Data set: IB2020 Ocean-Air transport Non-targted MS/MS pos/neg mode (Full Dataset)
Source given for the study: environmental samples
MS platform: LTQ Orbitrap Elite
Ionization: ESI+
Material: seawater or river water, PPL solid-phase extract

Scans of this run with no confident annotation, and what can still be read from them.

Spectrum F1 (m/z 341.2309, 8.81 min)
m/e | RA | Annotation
95.0845 | 30 | 
107.0843 | 27 | 
109.0635 | 23 | 
109.0999 | 37 | 
121.0639 | 124 | C8H9O+
121.0998 | 34 | 
135.1147 | 24 | 
147.0786 | 32 | 
149.0952 | 999 | C10H13O+
189.1254 | 34 | 
225.1244 | 33 | 
239.1405 | 24 | 
249.1246 | 24 | 
266.9713 | 29 | 
267.1372 | 106 | 
267.1718 | 33 | 
268.9694 | 45 | 
271.1659 | 38 | 
281.1534 | 58 | 
281.1877 | 34 | 
295.1660 | 38 | 
295.2041 | 59 | 
309.1513 | 50 | 
309.1824 | 57 | 
323.1604 | 44 | 
323.1979 | 139 | 
323.2397 | 35 | 
323.3114 | 62 | 
Result: Ion formula probably C19H33O5+. (p = 0.83).
Ranked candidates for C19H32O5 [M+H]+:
0.05 CC(C)COC1OC2OC3(C)CCC4C(C)CCC(C1C)C24OO3
0.03 CCCCOC1OC2OC3(C)CCC4C(C)CCC(C1C)C24OO3
0.03 manadoperoxide B, CCC=C(C)C=CCCCC1(OC)CC(C)C(CC(=O)OC)OO1
0.89 other

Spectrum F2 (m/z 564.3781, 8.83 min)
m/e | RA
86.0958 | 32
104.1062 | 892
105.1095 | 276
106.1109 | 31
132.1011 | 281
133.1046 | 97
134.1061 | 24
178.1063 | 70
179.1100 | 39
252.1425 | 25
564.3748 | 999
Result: [M+H]+ of C32H51NO7; a weak lead is LDGCC 22:6, CCC=CCC=CCC=CCC=CCC=CCC=CCCC(=O)OCC(O)COC(OCC[N+](C)(C)C)C(=O)[O-] or something close to it. What was isolated is the M+2 isotope of that ion. (p = 0.60)

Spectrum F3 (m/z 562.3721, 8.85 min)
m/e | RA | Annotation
86.0959 | 35 | 
104.1063 | 999 | C5H14NO+
105.1095 | 56 | 
132.1012 | 347 | C6H14NO2+
133.1047 | 20 | 
178.1066 | 93 | C7H16NO4+
562.3713 | 621 | C32H52NO7+ precursor
Result: [M+H]+ of C32H51NO7; a weak lead is LDGCC 22:6, CCC=CCC=CCC=CCC=CCC=CCC=CCCC(=O)OCC(O)COC(OCC[N+](C)(C)C)C(=O)[O-] or something close to it. (p = 0.66).
Ranked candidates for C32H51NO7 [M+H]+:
0.66 LDGCC 22:6, CCC=CCC=CCC=CCC=CCC=CCC=CCCC(=O)OCC(O)COC(OCC[N+](C)(C)C)C(=O)[O-]
0.03 CCC=CCC=CCC=CCC=CCC=CCC=CCCC(=O)OC(CO)COC(OCC[N+](C)(C)C)C(=O)[O-] (in silico)
0.31 other
